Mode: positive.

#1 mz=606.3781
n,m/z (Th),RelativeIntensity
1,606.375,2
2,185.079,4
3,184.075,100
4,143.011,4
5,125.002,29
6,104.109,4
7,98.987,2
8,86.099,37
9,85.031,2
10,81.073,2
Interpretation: A weak lead: PC 22:2;O, C30H56NO9P, [M+H]+. Confidence 0.55. It comes off at 2.6 min.

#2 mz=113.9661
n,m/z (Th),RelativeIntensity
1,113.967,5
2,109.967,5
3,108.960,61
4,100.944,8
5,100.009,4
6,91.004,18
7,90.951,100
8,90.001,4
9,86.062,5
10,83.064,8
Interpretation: Reads as inorganic or metal-containing ion. A better scan would help confirm this. Confidence 0.70. It comes off at 2.6 min.

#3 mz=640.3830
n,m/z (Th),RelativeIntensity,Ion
1,604.369,5,
2,464.349,9,C24H51NO5P+
3,463.340,21,C28H47O5+
4,341.306,9,C21H41O3+
5,283.260,4,C18H35O2+
6,184.076,100,C12H10NO+
7,125.002,31,
8,86.099,32,
9,81.072,8,
10,81.037,41,
Interpretation: A weak lead: PC 22:1;O3, C30H58NO11P, [M+H]+. Confidence 0.56. It comes off at 2.7 min.

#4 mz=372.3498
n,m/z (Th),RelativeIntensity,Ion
1,372.347,10,C22H46NO3+ precursor
2,284.269,30,
3,283.266,100,C18H35O2+ (loss of C4H11NO)
4,268.262,9,C17H34NO+
5,125.023,8,
6,95.089,16,
7,95.050,9,C6H7O+
8,93.073,11,
9,81.073,26,
10,79.058,10,
Interpretation: Tentative composition C22H46NO3+. Confidence 0.59. It comes off at 2.7 min.

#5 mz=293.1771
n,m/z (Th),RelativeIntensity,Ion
1,208.986,6,
2,150.032,7,
3,149.025,100,C8H5O3+
4,123.091,8,
5,121.032,40,
6,109.100,6,C8H13+
7,95.088,5,
8,91.058,6,
9,81.073,13,
10,79.056,5,C6H7+
Interpretation: Tentative composition C17H25O4+. Likely class: Benzene and substituted derivatives. Confidence 0.57. It comes off at 2.7 min.
Possible structures for C17H24O4 [M+H]+ (probability): monoisononyl phthalate, CC(C)CCCCCCOC(=O)c1ccccc1C(=O)O (0.19) | 2-nonoxycarbonylbenzoic acid, CCCCCCCCCOC(=O)c1ccccc1C(=O)O (0.06) | something else (0.75)

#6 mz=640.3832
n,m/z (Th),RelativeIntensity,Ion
1,638.402,7,
2,604.362,6,C30H55NO9P+ (loss of 2 H2O)
3,464.347,9,
4,463.343,24,C28H47O5+
5,341.308,10,C21H41O3+
6,185.079,8,
7,184.075,100,
8,125.002,34,C2H6O4P+
9,86.098,24,C5H12N+
10,81.037,27,
Interpretation: A weak lead: PC 22:1;O3, C30H58NO11P, [M+H]+. Confidence 0.56. It comes off at 2.7 min.

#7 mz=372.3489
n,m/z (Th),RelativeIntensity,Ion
1,372.349,39,C22H46NO3+ precursor
2,284.267,21,
3,283.264,100,C18H35O2+ (loss of C4H11NO)
4,131.091,12,
5,120.084,13,
6,106.075,18,
7,95.087,12,C7H11+
8,93.075,13,
9,81.073,24,
10,79.056,25,C6H7+
Interpretation: Tentative composition C22H46NO3+. Confidence 0.57. It comes off at 2.7 min.

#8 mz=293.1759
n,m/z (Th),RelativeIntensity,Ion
1,291.285,6,
2,174.990,6,
3,167.037,11,
4,164.916,7,
5,149.025,100,C8H5O3+
6,121.032,33,
7,105.073,7,
8,95.052,10,
9,91.061,10,
10,79.056,6,C6H7+
Interpretation: C17H25O4+; most likely C17H24O4 as [M+H]+. No structure assigned. Likely class: Benzene and substituted derivatives. Confidence 0.85. It comes off at 2.7 min.
Possible structures for C17H24O4 [M+H]+ (probability): monoisononyl phthalate, CC(C)CCCCCCOC(=O)c1ccccc1C(=O)O (0.06) | 2-nonoxycarbonylbenzoic acid, CCCCCCCCCOC(=O)c1ccccc1C(=O)O (0.06) | 2-(7-methyloctan-2-yloxycarbonyl)benzoic acid, CC(C)CCCCC(C)OC(=O)c1ccccc1C(=O)O (0.03) | 2-(2-methyloctoxycarbonyl)benzoic acid, CCCCCCC(C)COC(=O)c1ccccc1C(=O)O (0.03) | something else (0.82)

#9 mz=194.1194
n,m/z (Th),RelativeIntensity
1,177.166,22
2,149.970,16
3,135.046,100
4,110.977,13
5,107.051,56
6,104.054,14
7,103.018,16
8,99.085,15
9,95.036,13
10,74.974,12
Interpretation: Tentative composition C11H16NO2+. A better scan would help confirm this. Some main peaks are unassigned, so the spectrum may be mixed. It comes off at 2.7 min.

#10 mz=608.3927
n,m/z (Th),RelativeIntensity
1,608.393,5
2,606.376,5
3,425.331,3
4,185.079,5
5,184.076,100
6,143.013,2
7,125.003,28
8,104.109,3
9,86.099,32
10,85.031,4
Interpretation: A weak lead: PC 22:1;O, C30H58NO9P, [M+H]+. Confidence 0.79. It comes off at 2.7 min.

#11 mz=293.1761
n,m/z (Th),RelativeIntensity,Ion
1,214.933,10,
2,208.974,8,
3,149.025,100,C8H5O3+
4,121.032,24,
5,116.985,8,
6,95.089,9,
7,93.037,8,
8,91.057,14,
9,81.072,13,
10,81.034,8,C5H5O+
Interpretation: Tentative composition C17H25O4+. Likely class: Benzene and substituted derivatives. Confidence 0.81. It comes off at 2.7 min.
Possible structures for C17H24O4 [M+H]+ (probability): 2-nonoxycarbonylbenzoic acid, CCCCCCCCCOC(=O)c1ccccc1C(=O)O (0.18) | monoisononyl phthalate, CC(C)CCCCCCOC(=O)c1ccccc1C(=O)O (0.09) | 1-O-butyl 2-O-pentyl benzene-1,2-dicarboxylate, CCCCCOC(=O)c1ccccc1C(=O)OCCCC (0.06) | something else (0.67)

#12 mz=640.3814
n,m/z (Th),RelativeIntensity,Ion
1,463.346,14,C28H47O5+
2,341.308,14,
3,185.079,11,
4,184.075,100,
5,143.012,4,
6,125.002,26,
7,86.099,32,
8,83.091,4,
9,81.071,5,C6H9+
10,81.036,15,
Interpretation: A weak lead: PC 22:1;O3, C30H58NO11P, [M+H]+. Confidence 0.56. It comes off at 2.8 min.

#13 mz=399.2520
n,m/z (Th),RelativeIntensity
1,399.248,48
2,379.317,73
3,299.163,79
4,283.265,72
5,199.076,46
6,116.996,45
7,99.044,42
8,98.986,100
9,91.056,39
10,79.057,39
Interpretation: No confident match or formula. It comes off at 2.8 min.

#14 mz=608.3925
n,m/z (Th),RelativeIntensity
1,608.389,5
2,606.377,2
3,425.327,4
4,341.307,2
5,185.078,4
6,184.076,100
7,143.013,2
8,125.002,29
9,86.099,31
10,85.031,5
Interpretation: A weak lead: PC 22:1;O, C30H58NO9P, [M+H]+. Confidence 0.79. It comes off at 2.8 min.

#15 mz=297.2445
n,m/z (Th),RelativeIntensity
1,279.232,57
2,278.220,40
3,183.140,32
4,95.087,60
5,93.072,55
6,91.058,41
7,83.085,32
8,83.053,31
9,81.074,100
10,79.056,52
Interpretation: Tentative composition C18H33O3+. Some main peaks are unassigned, so the spectrum may be mixed. It comes off at 2.8 min.

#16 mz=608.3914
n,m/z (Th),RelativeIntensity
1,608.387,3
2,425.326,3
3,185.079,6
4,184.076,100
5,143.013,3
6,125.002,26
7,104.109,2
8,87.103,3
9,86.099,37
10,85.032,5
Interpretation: A weak lead: PC 22:1;O, C30H58NO9P, [M+H]+. Confidence 0.79. It comes off at 2.9 min.

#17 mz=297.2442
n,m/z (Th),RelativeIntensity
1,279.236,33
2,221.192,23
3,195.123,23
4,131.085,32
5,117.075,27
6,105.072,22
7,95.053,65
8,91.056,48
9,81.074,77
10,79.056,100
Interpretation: Tentative composition C18H33O3+. Some main peaks are unassigned, so the spectrum may be mixed. It comes off at 2.9 min.

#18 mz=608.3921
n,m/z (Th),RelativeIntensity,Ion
1,608.393,5,C30H59NO9P+ precursor
2,425.324,4,
3,185.078,6,
4,184.076,100,C12H10NO+
5,143.012,4,
6,125.002,31,
7,104.108,3,
8,98.987,3,
9,86.099,38,
10,85.031,6,
Interpretation: A weak lead: PC 22:1;O, C30H58NO9P, [M+H]+. Confidence 0.79. It comes off at 2.9 min.

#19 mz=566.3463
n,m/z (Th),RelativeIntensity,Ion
1,566.347,24,C27H53NO9P+ precursor
2,426.336,19,C21H49NO5P+
3,425.326,80,C25H45O5+
4,423.311,23,C25H43O5+
5,341.308,33,C21H41O3+
6,184.075,40,
7,125.002,15,C2H6O4P+
8,95.088,21,
9,86.099,15,
10,85.031,100,
Interpretation: The ion is C27H53NO9P+. Likely class: Glycerophospholipids. Confidence 0.95. It comes off at 2.9 min.

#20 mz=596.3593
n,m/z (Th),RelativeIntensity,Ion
1,456.339,5,
2,455.341,9,C26H47O6+
3,341.305,5,C21H41O3+
4,184.076,100,C12H10NO+
5,125.002,41,
6,98.988,4,
7,95.088,5,
8,87.047,9,
9,86.099,29,
10,81.073,7,
Interpretation: Tentative composition C28H55NO10P+. Likely class: Glycerophospholipids. Confidence 0.87. It comes off at 2.9 min.

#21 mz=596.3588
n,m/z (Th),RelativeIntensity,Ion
1,455.338,15,C26H47O6+
2,341.308,13,C21H41O3+
3,185.079,5,
4,184.075,100,
5,125.003,30,
6,115.042,4,
7,98.987,4,
8,87.046,14,
9,86.099,40,
10,81.073,5,
Interpretation: Tentative composition C28H55NO10P+. Likely class: Glycerophospholipids. Confidence 0.87. It comes off at 2.9 min.

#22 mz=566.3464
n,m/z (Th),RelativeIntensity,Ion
1,426.331,26,
2,425.329,70,C25H45O5+
3,341.309,23,
4,310.314,13,C20H40NO+
5,184.076,41,C12H10NO+
6,159.065,16,C7H11O4+
7,95.087,18,C7H11+
8,86.100,12,
9,85.032,100,
10,81.073,13,
Interpretation: The ion is C27H53NO9P+. Likely class: Glycerophospholipids. Confidence 0.95. It comes off at 2.9 min.

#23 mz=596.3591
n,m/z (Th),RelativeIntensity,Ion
1,456.343,7,
2,455.339,17,C26H47O6+
3,341.308,8,C21H41O3+
4,185.081,7,
5,184.076,100,C12H10NO+
6,143.012,5,
7,125.002,27,
8,104.110,5,
9,87.047,15,
10,86.100,31,
Interpretation: Tentative composition C28H55NO10P+. Likely class: Glycerophospholipids. Confidence 0.87. It comes off at 2.9 min.

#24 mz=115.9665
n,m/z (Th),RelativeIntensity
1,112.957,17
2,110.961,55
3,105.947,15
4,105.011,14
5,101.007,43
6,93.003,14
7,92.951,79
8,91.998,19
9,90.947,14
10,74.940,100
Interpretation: Reads as inorganic or metal-containing ion. Confidence 0.80. It comes off at 3.0 min.

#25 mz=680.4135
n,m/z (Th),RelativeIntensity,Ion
1,680.410,3,C33H63NO11P+ precursor
2,503.375,3,
3,341.307,4,C21H41O3+
4,185.079,5,
5,184.075,100,
6,125.002,24,
7,86.100,34,
8,81.072,3,
9,81.036,6,
10,79.057,2,
Interpretation: Tentative composition C33H63NO11P+. It comes off at 3.0 min.

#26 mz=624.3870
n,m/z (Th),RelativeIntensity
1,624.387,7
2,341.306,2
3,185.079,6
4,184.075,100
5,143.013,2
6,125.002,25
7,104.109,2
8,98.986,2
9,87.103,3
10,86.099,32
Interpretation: A weak lead: PC 22:1;O2, C30H58NO10P, [M+H]+. Confidence 0.93. It comes off at 3.0 min.

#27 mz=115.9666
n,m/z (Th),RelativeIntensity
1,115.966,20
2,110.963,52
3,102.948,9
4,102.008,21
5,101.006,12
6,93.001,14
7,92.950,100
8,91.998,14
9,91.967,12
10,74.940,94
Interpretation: Reads as inorganic or metal-containing ion. Confidence 0.80. It comes off at 3.0 min.

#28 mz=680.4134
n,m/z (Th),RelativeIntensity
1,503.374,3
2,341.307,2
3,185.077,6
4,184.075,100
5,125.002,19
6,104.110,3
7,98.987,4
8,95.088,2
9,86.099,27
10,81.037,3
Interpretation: Tentative composition C33H63NO11P+. It comes off at 3.0 min.

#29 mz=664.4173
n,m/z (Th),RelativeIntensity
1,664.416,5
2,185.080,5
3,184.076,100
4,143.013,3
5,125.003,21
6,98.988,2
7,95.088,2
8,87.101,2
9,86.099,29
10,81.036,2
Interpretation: Tentative composition C33H63NO10P+. It comes off at 3.0 min.

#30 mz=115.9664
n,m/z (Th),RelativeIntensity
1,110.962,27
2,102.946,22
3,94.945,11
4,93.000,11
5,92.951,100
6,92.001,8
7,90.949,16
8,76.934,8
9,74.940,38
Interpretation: Reads as inorganic or metal-containing ion. Confidence 0.80. It comes off at 3.0 min.

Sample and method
Organisms in the study include: Mus musculus, Leishmania major
Acquired on: maXis
Project: Molecular changes associated with cutaneous leishmaniasis
Tags: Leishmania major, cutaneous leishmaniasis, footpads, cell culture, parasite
